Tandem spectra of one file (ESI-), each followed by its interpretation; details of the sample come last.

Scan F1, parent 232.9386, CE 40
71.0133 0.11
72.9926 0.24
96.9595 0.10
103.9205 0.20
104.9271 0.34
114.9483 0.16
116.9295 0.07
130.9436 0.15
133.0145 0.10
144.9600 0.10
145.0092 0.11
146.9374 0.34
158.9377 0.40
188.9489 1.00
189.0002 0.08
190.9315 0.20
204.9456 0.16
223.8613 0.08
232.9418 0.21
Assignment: Reads as inorganic or metal-containing ion. Retention 102 s.

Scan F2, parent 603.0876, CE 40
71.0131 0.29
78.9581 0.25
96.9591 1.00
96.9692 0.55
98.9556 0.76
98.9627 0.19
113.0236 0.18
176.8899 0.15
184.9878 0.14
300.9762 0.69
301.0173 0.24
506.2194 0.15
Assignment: Reads as inorganic or metal-containing ion. The spectrum may be mixed. Retention 102 s.

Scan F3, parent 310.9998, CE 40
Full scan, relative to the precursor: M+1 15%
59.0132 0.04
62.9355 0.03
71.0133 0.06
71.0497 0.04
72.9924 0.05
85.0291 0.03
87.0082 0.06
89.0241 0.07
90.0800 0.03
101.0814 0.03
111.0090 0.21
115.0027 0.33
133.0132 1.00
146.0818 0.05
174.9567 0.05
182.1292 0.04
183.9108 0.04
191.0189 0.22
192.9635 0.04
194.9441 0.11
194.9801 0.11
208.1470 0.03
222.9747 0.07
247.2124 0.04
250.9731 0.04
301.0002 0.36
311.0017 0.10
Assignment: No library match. No formula scored well. Retention 104 s.

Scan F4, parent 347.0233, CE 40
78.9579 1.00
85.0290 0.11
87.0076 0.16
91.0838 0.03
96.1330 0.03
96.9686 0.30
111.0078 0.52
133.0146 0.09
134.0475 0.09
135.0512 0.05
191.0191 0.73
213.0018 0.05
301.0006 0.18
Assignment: Likely magnesium adduct ion: MgC8H16O11Cl-. The spectrum may be mixed. Retention 104 s.

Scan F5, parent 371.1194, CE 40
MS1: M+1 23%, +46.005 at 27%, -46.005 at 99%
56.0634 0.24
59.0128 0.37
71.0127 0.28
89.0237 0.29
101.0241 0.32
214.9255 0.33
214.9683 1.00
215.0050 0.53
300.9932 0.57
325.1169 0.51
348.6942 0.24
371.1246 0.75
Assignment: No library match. No formula scored well. Retention 108 s.

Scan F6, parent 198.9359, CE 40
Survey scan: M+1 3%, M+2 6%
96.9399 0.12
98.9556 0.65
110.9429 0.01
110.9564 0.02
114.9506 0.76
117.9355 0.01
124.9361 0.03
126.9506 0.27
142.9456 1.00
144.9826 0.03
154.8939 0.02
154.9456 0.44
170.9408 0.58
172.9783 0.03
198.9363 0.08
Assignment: Reads as inorganic or metal-containing ion. Retention 109 s.

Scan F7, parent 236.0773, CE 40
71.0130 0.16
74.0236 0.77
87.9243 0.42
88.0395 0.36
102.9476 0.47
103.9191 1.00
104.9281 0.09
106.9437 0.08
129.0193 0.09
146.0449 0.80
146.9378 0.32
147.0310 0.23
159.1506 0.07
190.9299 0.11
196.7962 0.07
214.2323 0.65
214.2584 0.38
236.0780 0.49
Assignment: Composition C8H14NO7-; not identified further. A better scan would help confirm this. Much of the strong signal is not assigned to this ion. The spectrum may be mixed. Retention 108 s.

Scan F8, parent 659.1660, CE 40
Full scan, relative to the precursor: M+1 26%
59.0233 0.05
71.0130 0.11 C3H3O2-
72.9919 0.33 C2HO3-
97.9016 0.04
112.9854 0.13 C2H2NaO4-
115.0026 0.29 C4H3O4-
133.0133 0.97 C4H5O5-
136.9847 1.00 C4H2NaO4-
154.9955 0.94 C4H4NaO5-
265.7379 0.05
295.6764 0.05
300.9969 0.43
436.0830 0.05
482.4115 0.05
503.1649 0.07
659.1752 0.21
Assignment: Ion formula probably C22H36NaO21-. This ion alone may not settle the call. Retention 100 s.

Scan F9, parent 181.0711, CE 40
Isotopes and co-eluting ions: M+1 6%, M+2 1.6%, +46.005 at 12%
55.0182 0.03 C3H3O-
59.0127 0.35 C2H3O2-
68.9950 0.03
71.0127 0.39 C3H3O2-
72.9926 0.03 C2HO3-
73.0284 0.09 C3H5O2-
78.9587 0.02
83.0136 0.04 C4H3O2- (C2H10O4 lost)
85.0283 0.10 C4H5O2- (C2H8O4 lost)
89.0233 0.42 C3H5O3- (C3H8O3 lost)
92.9189 0.15
92.9927 0.24
96.9600 0.03
96.9691 0.02
97.0288 0.03 C5H5O2- (CH8O4 lost)
101.0234 0.49 C4H5O3- (C2H8O3 lost)
112.9846 0.14
113.0247 0.04
119.0342 0.12 C4H7O4- (C2H6O2 lost)
131.0357 0.03
136.9092 0.11
136.9827 0.51
149.0465 0.04
151.0047 0.03
152.9168 0.21
163.0604 0.15 C6H11O5- (H2O lost)
166.0270 0.06
181.0712 1.00 precursor
Assignment: Composition C6H13O6-; not identified further. A better scan would help confirm this. Retention 108 s.

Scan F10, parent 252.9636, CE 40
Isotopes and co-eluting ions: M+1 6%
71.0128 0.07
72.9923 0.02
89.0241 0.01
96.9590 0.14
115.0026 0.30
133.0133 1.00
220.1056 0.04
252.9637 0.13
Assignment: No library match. No formula scored well. Retention 105 s.

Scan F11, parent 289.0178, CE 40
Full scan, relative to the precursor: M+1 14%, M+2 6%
71.0127 0.08 C3H3O2-
72.9925 0.03
89.0239 0.02
115.0026 0.34 C4H3O4-
133.0132 1.00 C4H5O5-
154.9963 0.01
243.0640 0.02
289.0192 0.10 precursor
Assignment: Ion formula probably C10H9O10-. Retention 101 s.
Candidates for C10H10O10 [M-H]-, with the chance of each: 0.10 O=CCC1(O)CC(=O)OC(C(=O)O)CC(=O)OOC1=O | 0.04 1,4,7,10,13-pentaoxacyclopentadecane-2,5,8,11,14-pentone, O=C1COC(=O)COC(=O)COC(=O)COC(=O)CO1 | 0.86 something else

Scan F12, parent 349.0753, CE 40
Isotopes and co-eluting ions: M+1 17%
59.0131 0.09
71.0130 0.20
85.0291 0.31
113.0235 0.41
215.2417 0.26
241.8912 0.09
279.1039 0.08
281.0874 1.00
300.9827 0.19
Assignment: Composition C11H18NaO11-; not identified further. This ion alone may not settle the call. Retention 105 s.

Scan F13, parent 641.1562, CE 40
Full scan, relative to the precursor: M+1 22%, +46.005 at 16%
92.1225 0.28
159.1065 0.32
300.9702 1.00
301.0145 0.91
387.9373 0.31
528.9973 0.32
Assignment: Ion formula probably C22H34NaO20-. This ion alone may not settle the call. Retention 109 s.

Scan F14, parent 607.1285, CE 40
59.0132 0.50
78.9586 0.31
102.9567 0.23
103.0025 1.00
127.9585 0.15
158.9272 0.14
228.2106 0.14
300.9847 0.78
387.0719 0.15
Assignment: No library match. No formula scored well. The spectrum may be mixed. Retention 99 s.

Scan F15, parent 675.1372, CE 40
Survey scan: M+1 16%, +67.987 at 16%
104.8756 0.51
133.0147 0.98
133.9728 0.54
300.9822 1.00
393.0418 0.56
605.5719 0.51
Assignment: Reads as inorganic or metal-containing ion. Retention 102 s.

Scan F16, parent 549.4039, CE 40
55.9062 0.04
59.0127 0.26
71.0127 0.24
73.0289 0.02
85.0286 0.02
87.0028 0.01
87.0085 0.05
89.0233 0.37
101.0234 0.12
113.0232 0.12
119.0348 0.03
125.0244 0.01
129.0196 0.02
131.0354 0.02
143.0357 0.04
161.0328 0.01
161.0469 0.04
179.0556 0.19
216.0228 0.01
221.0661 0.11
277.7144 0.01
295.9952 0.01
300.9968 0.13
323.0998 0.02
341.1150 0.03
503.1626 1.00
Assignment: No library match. No formula scored well. The spectrum may be mixed. Retention 109 s.

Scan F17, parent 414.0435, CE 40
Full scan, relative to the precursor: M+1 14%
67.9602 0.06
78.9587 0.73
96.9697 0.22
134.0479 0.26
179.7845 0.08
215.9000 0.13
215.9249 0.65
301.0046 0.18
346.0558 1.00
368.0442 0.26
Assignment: Ion formula probably C11H14N5NaO9P-. This ion alone may not settle the call. Retention 108 s.

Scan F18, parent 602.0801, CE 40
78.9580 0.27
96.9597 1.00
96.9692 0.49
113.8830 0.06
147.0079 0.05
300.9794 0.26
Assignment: Reads as inorganic or metal-containing ion. The spectrum may be mixed. Retention 104 s.

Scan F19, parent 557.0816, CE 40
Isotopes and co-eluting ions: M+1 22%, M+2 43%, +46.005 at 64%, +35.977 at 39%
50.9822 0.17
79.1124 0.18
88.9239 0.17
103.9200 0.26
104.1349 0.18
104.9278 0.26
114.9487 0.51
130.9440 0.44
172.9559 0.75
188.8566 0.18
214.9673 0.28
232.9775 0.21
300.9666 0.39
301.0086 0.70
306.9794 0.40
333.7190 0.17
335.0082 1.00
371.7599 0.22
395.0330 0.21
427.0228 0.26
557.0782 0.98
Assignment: Reads as inorganic or metal-containing ion. Retention 100 s.

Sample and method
Organism or sample type: Triticum aestivum
Mass spectrometer: Thermo Q Exactive HF-X Orbitrap
Preparation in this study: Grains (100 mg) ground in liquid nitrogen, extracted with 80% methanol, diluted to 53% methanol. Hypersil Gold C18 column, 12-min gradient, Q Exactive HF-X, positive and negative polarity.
Sample metadata: method: negative polarity, C18; extract: 80% methanol; material: grain; strain: Zhengmai 7698; cultivar: ZM7698
Study: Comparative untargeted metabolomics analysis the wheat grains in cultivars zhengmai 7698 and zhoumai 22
